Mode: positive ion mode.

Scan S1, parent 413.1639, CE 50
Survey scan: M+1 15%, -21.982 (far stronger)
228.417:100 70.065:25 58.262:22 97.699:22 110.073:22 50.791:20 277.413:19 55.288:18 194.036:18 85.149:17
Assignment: Ion formula C15H26N4NaO8+; adduct and structure open. Another ion of the same compound would help confirm this. Much of the strong signal is not assigned to this ion. tR 905 s.

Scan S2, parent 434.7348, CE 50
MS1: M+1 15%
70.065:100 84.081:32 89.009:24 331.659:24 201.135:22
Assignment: Fragments with one fitting formula: 84.081 C5H10N+, 70.065 C4H8N+. Formula: undetermined. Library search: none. tR 905 s.

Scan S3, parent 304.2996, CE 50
70.065:100[C4H8N+] 60.055:17 91.054:16[C7H7+] 175.119:12 112.087:10 287.135:8 84.044:5 58.065:5[C3H8N+] 304.299:4[C21H38N+ precursor] 116.070:4
Assignment: [M]+ of C21H38N; a weak lead is Benzododecinium, CCCCCCCCCCCC[N+](C)(C)Cc1ccccc1 or something close to it. (p = 0.68) The spectrum may be mixed. tR 906 s.
Structure candidates for C21H38N [M]+, most likely first: Benzododecinium, CCCCCCCCCCCC[N+](C)(C)Cc1ccccc1 (0.68); none of these (0.32)

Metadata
Source: Escherichia coli
Mass spectrometer: Thermo Orbitrap Exploris 240
Sample metadata: material: culture supernatant; dose: 4x MIC; time: 4 h; strain: clinical isolate
Project: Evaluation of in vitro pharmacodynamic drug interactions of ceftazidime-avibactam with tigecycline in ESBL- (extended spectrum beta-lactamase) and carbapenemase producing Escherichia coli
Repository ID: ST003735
